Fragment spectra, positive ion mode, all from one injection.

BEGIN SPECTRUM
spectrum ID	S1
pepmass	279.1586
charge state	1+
108.0002[4] | 108.0106[4]
149.0231[100] = C8H5O3+ (C8H18O lost) | 170.1246[4]
196.9264[10] | 220.8861[6]
220.9706[32]
END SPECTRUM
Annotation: Likely formula C16H22O4 ([M+H]+, ion C16H23O4+). Retention 0.1 min.
Structure candidates for C16H22O4 [M+H]+, most likely first: 30% Dibutyl phthalate, CCCCOC(=O)c1ccccc1C(=O)OCCCC; 11% Diisobutyl phthalate, CC(C)COC(=O)c1ccccc1C(=O)OCC(C)C; 8% MEHP, CCCCC(CC)COC(=O)c1ccccc1C(=O)O; 5% Octyl hydrogen phthalate, CCCCCCCCOC(=O)c1ccccc1C(=O)O; 46% something else

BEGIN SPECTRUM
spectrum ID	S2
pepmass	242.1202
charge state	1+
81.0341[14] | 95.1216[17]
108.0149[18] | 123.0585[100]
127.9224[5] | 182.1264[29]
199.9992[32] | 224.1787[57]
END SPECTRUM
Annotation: Best ion formula, uncertain: C12H20NO2S+. A better scan would help confirm this. Much of the strong signal is not assigned to this ion. Retention 0.4 min.

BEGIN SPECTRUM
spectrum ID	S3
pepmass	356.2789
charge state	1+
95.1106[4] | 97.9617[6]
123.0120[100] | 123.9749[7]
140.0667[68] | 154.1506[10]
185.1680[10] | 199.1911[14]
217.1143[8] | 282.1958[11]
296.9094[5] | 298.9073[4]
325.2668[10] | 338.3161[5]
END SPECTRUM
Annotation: Best ion formula, uncertain: C20H38NO4+. A better scan would help confirm this. Much of the strong signal is not assigned to this ion. Retention 0.5 min.

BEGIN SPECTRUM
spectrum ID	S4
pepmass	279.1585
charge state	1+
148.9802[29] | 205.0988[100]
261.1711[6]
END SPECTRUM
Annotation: Ion formula C16H23O4+; adduct and structure open. A better scan would help confirm this. Much of the strong signal is not assigned to this ion. Retention 1.0 min.

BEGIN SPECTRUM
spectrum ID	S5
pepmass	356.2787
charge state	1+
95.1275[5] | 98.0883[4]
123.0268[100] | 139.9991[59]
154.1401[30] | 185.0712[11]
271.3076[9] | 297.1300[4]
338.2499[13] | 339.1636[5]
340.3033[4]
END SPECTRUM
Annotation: Best ion formula, uncertain: C20H38NO4+. A better scan would help confirm this. Much of the strong signal is not assigned to this ion. Retention 1.1 min.

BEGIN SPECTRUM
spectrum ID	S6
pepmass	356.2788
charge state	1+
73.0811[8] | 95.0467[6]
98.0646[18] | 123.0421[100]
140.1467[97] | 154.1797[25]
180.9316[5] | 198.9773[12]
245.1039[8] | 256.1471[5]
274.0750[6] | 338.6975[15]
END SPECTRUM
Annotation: Best ion formula, uncertain: C20H38NO4+. A better scan would help confirm this. Much of the strong signal is not assigned to this ion. Retention 1.5 min.

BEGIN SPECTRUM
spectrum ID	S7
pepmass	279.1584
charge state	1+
149.0232[100] = C8H5O3+ (C8H18O lost) | 158.9040[5]
196.9277[5] | 220.8865[4]
220.9704[21]
END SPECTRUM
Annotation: Likely formula C16H22O4 ([M+H]+, ion C16H23O4+). A better scan would help confirm this. Retention 1.6 min.
Structure candidates for C16H22O4 [M+H]+, most likely first: 30% Dibutyl phthalate, CCCCOC(=O)c1ccccc1C(=O)OCCCC; 7% Diisobutyl phthalate, CC(C)COC(=O)c1ccccc1C(=O)OCC(C)C; 4% MEHP, CCCCC(CC)COC(=O)c1ccccc1C(=O)O; 4% Octyl hydrogen phthalate, CCCCCCCCOC(=O)c1ccccc1C(=O)O; 55% something else

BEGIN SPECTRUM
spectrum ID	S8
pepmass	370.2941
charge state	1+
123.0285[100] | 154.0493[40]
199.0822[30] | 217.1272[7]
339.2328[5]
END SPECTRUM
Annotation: Best ion formula, uncertain: C21H40NO4+. A better scan would help confirm this. Retention 1.8 min.

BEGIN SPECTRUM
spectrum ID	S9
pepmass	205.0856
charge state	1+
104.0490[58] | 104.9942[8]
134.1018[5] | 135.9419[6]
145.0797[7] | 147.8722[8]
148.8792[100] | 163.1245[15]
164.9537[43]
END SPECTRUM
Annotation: Best ion formula, uncertain: C12H13O3+. A better scan would help confirm this. Much of the strong signal is not assigned to this ion. Retention 2.0 min.

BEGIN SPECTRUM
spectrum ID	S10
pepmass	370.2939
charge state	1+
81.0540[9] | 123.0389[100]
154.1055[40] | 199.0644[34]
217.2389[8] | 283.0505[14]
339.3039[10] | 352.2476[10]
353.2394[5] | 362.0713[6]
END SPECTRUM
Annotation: Best ion formula, uncertain: C21H40NO4+. A better scan would help confirm this. Much of the strong signal is not assigned to this ion. Retention 2.4 min.

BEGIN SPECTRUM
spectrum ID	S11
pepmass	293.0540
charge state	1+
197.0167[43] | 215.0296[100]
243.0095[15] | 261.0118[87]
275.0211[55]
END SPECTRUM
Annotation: Likely inorganic or metal-containing ion. A better scan would help confirm this. Retention 2.4 min.

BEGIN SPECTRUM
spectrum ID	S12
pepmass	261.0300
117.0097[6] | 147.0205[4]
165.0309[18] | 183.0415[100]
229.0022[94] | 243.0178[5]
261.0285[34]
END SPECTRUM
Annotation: Likely metal adduct ion. Retention 2.4 min.

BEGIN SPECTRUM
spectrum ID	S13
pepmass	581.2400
253.0934[14] = C10H13N4O4+ | 295.1049[100] = C14H17NO6+•
537.2241[15] = C32H31N3O5+•
END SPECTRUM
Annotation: Best ion formula, uncertain: C33H33N4O6+. Class: Tetrapyrroles and derivatives. A better scan would help confirm this. Retention 2.5 min.

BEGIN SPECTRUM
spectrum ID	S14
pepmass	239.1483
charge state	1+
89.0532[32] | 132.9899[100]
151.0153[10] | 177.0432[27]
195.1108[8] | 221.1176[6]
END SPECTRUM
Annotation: Ion formula C10H23O6+; adduct and structure open. A better scan would help confirm this. Much of the strong signal is not assigned to this ion. Retention 2.5 min.

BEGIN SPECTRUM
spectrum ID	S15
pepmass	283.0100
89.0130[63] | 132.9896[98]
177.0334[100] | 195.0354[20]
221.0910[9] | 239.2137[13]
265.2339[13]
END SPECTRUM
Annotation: Tentative formulas, best first: C5H13N2NaO6PS+ 0.12. Retention 2.6 min.

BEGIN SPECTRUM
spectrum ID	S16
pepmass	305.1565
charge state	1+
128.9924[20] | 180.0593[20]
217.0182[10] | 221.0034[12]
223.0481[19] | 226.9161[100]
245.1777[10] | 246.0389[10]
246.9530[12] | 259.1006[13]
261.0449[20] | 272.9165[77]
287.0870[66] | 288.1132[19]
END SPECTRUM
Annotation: Best ion formula, uncertain: C12H26NaO7+. Another ion of the same compound would help confirm this. Much of the strong signal is not assigned to this ion. Retention 2.6 min.

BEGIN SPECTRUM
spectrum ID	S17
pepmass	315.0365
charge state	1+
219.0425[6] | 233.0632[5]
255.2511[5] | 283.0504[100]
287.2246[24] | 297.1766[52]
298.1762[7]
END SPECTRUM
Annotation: Likely inorganic or metal-containing ion. A better scan would help confirm this. Retention 2.7 min.

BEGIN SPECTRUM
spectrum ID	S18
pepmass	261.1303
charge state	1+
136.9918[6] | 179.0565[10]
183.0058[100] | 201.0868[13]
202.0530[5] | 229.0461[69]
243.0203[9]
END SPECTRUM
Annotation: Best ion formula, uncertain: C10H22NaO6+. Another ion of the same compound would help confirm this. Much of the strong signal is not assigned to this ion. Retention 2.7 min.

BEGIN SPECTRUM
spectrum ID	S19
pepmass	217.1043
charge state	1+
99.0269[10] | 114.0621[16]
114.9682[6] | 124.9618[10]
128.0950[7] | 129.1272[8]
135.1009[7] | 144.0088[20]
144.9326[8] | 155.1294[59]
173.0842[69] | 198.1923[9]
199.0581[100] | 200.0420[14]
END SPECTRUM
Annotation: By mass alone: 135.1009 C6H15O3+. Retention 2.8 min.

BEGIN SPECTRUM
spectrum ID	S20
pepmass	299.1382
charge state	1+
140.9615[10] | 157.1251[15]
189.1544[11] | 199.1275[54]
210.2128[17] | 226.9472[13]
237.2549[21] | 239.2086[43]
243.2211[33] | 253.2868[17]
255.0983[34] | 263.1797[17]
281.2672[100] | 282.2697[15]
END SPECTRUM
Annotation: Best ion formula, uncertain: C17H19N2O3+. A better scan would help confirm this. Much of the strong signal is not assigned to this ion. Retention 2.9 min.

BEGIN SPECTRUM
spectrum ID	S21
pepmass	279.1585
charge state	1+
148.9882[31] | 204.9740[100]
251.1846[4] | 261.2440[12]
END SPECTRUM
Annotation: Ion formula C16H23O4+; adduct and structure open. A better scan would help confirm this. Much of the strong signal is not assigned to this ion. Retention 3.0 min.

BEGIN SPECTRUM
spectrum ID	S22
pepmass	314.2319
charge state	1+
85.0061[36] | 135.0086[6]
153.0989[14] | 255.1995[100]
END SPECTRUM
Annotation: Best ion formula, uncertain: C17H32NO4+. A better scan would help confirm this. Much of the strong signal is not assigned to this ion. Retention 3.1 min.

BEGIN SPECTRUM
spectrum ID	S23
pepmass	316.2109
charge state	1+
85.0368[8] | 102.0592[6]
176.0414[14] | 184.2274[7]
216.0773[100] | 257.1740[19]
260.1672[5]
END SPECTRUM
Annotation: Best ion formula, uncertain: C16H30NO5+. A better scan would help confirm this. Much of the strong signal is not assigned to this ion. Retention 3.2 min.

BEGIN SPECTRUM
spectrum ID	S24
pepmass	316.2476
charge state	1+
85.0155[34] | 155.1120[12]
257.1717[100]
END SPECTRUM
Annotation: Best ion formula, uncertain: C17H34NO4+. Much of the strong signal is not assigned to this ion. Retention 3.4 min.

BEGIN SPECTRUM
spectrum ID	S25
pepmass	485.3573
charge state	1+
184.0989[100] = C12H12N2+• | 185.1409[6]
302.1702[17] | 385.2466[14] = C20H35NO6+•
END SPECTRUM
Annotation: Likely formula C26H48N2O6 ([M+H]+, ion C26H49N2O6+). A better scan would help confirm this. Retention 3.5 min.
Structure candidates for C26H48N2O6 [M+H]+, most likely first: 40% CC1(C)CC(OC(=O)CCC(=O)OC2CC(C)(C)N(CCO)C(C)(C)C2)CC(C)(C)N1CCO; 4% CCON1C(C)(C)CC(OC(=O)CCC(=O)OC2CC(C)(C)N(OCC)C(C)(C)C2)CC1(C)C; 56% something else

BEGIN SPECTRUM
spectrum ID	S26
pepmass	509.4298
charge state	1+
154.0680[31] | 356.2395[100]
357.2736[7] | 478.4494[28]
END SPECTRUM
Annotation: Best ion formula, uncertain: C30H57N2O4+. A better scan would help confirm this. Much of the strong signal is not assigned to this ion. Retention 3.5 min.

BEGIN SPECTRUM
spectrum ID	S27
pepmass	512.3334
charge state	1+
104.1067[33] = C5H14NO+ | 184.0731[100] = C5H15NO4P+
494.3233[10] = C24H49NO7P+ (H2O lost) | 512.3342[35] = C24H51NO8P+ (precursor)
END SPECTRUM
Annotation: A weak lead: LPC 16:0;O, C24H50NO8P, [M+H]+. Retention 3.6 min.

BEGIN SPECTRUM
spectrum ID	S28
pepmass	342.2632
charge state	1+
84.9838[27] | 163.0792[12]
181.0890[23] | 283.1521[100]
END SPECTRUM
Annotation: Best ion formula, uncertain: C19H36NO4+. A better scan would help confirm this. Much of the strong signal is not assigned to this ion. Retention 3.8 min.

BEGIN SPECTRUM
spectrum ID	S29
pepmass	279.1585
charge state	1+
95.0853[15] = C7H11+ (C9H12O4 lost) | 109.1007[10] = C8H13+ (C8H10O4 lost)
123.1166[8] = C9H15+ (C7H8O4 lost) | 133.0853[6]
135.1167[4] = C10H15+ (C6H8O4 lost) | 137.1330[5] = C10H17+ (C6H6O4 lost)
149.0232[100] = C8H5O3+ (C8H18O lost) | 220.9705[10]
261.2210[7] | 279.1570[17] = C16H23O4+ (precursor)
END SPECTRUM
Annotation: Likely formula C16H22O4 ([M+H]+, ion C16H23O4+). Class: Benzene and substituted derivatives. Retention 3.8 min.
Structure candidates for C16H22O4 [M+H]+, most likely first: 30% Dibutyl phthalate, CCCCOC(=O)c1ccccc1C(=O)OCCCC; 7% Diisobutyl phthalate, CC(C)COC(=O)c1ccccc1C(=O)OCC(C)C; 5% MEHP, CCCCC(CC)COC(=O)c1ccccc1C(=O)O; 58% something else

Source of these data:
Source: Homo sapiens
Instrument: LTQ Velos ETD
Preparation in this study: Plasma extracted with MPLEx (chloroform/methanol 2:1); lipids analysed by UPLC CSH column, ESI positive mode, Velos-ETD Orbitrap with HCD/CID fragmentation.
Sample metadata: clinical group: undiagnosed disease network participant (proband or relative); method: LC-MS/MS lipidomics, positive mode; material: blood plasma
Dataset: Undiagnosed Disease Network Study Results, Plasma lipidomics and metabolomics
